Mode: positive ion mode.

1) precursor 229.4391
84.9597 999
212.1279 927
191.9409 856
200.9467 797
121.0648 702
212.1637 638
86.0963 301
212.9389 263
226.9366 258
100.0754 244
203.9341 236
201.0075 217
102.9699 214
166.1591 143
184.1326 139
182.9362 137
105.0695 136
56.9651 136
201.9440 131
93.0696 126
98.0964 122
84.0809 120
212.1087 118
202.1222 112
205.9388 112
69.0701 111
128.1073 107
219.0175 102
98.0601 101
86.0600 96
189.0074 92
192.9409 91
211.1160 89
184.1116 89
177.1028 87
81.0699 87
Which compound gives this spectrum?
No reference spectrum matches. No formula scored well. Retention 3.9 min.

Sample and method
Mass spectrometer: Q Exactive
Study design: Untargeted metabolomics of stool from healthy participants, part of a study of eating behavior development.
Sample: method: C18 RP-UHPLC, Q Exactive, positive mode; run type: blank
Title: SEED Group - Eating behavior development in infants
Tags: Metabolomics
